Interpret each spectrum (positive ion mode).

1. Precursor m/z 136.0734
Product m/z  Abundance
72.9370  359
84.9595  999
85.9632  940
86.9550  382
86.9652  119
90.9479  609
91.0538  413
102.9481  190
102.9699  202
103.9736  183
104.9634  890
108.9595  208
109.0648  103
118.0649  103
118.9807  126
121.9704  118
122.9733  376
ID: Likely inorganic or metal-containing ion. Estimated probability 0.80. Retention 4.7 min.

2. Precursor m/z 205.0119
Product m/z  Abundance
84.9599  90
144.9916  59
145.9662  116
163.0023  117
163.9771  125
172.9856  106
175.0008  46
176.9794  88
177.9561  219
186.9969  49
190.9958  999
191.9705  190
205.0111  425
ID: Likely inorganic or metal-containing ion. Estimated probability 0.80. Retention 4.7 min.

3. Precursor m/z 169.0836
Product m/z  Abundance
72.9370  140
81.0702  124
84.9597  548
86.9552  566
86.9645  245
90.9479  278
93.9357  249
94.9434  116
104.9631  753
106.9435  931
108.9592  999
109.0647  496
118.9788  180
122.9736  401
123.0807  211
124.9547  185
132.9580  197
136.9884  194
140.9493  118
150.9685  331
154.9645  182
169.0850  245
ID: Likely inorganic or metal-containing ion. Estimated probability 0.80. Retention 4.7 min.

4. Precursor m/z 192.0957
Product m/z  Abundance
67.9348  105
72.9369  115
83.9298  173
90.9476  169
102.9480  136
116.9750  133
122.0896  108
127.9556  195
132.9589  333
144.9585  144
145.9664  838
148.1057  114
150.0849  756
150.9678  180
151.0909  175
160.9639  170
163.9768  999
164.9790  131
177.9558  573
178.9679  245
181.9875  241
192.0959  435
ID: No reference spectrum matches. No confident formula. Mass differences fit C2H2O to 150.0849, CO2 to 148.1057. Retention 4.7 min.

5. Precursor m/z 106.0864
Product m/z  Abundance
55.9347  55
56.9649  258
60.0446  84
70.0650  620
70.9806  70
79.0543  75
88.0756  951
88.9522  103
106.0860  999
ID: Likely Diethanolamine, OCCNCCO (C4H11NO2, [M+H]+). Class: Organonitrogen compounds. Estimated probability 0.89. Retention 4.7 min.
Fragment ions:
- 60.0446: C2H6NO+ (loss of C2H6O)
- 70.0650: C4H8N+ (loss of 2 H2O)
- 88.0756: C4H10NO+ (loss of H2O)
- 106.0860: C4H12NO2+ (precursor)
Candidates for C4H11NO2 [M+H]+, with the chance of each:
- Diethanolamine, OCCNCCO: 89%
- not listed: 11%

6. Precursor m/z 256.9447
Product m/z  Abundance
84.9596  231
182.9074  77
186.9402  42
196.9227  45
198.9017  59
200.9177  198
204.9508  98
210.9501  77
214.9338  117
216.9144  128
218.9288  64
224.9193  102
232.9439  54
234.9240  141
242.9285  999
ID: Likely inorganic or metal-containing ion. Estimated probability 0.80. Retention 4.7 min.

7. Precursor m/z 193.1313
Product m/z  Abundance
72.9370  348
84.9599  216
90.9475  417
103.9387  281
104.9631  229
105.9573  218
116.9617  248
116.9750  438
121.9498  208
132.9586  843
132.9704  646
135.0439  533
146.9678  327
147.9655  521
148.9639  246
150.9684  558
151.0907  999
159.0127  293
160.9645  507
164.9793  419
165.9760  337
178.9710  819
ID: Likely inorganic or metal-containing ion. A better scan would help confirm this. Estimated probability 0.78. Retention 4.7 min.

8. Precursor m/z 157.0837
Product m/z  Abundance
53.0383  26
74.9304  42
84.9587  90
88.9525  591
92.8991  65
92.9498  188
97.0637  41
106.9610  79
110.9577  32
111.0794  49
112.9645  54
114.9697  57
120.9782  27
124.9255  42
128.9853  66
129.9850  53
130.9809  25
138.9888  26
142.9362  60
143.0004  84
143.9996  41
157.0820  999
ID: Likely inorganic or metal-containing ion. A better scan would help confirm this. Estimated probability 0.78. Retention 4.7 min.

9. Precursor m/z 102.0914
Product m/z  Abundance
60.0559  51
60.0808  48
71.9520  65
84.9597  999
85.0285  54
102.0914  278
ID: Ion formula probably C5H12NO+. Possibly formed in the source. Some main peaks are unassigned, so the spectrum may be mixed. Retention 4.7 min.

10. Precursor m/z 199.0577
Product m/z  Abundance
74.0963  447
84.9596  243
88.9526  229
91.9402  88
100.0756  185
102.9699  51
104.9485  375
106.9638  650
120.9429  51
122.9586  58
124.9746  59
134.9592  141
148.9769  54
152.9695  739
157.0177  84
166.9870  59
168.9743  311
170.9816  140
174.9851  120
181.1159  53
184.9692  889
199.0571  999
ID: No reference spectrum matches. No confident formula. Retention 4.8 min.

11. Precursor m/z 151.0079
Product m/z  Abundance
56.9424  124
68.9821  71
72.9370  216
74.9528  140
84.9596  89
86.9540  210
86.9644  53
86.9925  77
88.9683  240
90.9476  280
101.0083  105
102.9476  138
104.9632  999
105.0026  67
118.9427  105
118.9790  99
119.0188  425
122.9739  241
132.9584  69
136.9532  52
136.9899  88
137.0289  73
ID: Likely inorganic or metal-containing ion. Estimated probability 0.80. Retention 4.8 min.

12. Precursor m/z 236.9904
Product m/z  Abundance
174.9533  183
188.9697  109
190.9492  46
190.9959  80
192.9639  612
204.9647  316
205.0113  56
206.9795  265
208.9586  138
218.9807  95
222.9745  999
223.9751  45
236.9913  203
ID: Likely inorganic or metal-containing ion. Estimated probability 0.80. Retention 4.8 min.

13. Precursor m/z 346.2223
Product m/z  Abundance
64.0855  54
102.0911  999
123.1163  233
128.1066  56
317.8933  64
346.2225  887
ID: Ion C17H32NO6+, likely [M+H]+ of C17H31NO6; structure open. A better scan would help confirm this. Estimated probability 0.91. Retention 4.7 min.
Fragment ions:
- 102.0911: C5H12NO+
- 123.1163: C9H15+
- 128.1066: C7H14NO+
- 346.2225: C17H32NO6+ (precursor)
Candidates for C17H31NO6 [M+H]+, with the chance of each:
- CC1(C)CC(O)CC(C)(C)N1CCOC(=O)CCC(=O)OCCO (in silico): 15%
- COC(=O)CC(OCCN1C(C)(C)CC(O)CC1(C)C)C(=O)OC: 4%
- not listed: 81%

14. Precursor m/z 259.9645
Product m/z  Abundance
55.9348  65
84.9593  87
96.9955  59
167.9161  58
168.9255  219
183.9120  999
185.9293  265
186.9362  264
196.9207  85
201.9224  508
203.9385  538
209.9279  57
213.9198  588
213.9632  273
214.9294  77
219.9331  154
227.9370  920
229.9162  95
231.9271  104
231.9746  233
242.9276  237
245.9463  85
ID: Likely inorganic or metal-containing ion. Estimated probability 0.80. Retention 4.7 min.

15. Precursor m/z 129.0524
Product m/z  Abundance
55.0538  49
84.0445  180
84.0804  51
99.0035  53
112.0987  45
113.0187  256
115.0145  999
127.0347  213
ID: Probably not a sample metabolite as such: magnesium adduct ion, MgC6H10Na+. Estimated probability 0.62. Retention 4.7 min.

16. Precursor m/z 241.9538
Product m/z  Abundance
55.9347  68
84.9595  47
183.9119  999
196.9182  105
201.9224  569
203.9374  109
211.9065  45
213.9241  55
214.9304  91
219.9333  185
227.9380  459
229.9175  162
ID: Likely inorganic or metal-containing ion. Estimated probability 0.80. Retention 4.7 min.

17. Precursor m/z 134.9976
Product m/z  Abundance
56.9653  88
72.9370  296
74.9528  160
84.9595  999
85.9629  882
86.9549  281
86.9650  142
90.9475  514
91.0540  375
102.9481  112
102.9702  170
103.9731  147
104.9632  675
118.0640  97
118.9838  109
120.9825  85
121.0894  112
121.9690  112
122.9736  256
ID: Likely inorganic or metal-containing ion. Estimated probability 0.80. Retention 4.7 min.

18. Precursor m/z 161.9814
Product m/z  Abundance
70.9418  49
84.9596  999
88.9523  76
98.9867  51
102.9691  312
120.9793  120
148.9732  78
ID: Likely inorganic or metal-containing ion. Estimated probability 0.80. Retention 4.7 min.

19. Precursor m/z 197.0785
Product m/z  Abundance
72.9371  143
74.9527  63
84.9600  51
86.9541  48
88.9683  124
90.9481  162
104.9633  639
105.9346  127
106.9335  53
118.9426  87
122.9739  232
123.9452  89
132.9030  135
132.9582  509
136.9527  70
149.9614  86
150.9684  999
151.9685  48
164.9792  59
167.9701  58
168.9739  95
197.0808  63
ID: Likely inorganic or metal-containing ion. Estimated probability 0.80. Retention 4.7 min.

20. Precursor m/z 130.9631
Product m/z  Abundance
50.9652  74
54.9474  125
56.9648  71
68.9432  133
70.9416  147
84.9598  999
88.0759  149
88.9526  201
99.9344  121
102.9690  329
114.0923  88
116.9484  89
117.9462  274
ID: Likely inorganic or metal-containing ion. Estimated probability 0.80. Retention 4.7 min.

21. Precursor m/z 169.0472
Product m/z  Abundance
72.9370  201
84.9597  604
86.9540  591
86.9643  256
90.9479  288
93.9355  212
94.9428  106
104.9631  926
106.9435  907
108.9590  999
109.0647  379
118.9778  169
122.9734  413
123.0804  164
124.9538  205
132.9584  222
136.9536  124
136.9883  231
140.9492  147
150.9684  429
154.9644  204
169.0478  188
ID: Likely inorganic or metal-containing ion. Estimated probability 0.80. Retention 4.7 min.

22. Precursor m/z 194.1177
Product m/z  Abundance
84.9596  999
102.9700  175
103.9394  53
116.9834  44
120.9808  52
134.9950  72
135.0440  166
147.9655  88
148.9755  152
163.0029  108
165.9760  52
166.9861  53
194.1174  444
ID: Ion formula probably C11H16NO2+. The call may need more than this one scan. Some main peaks are unassigned, so the spectrum may be mixed. Retention 4.7 min.

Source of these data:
Organism: Mus musculus
MS platform: Q Exactive HF
Material: pancreatic islets
Project: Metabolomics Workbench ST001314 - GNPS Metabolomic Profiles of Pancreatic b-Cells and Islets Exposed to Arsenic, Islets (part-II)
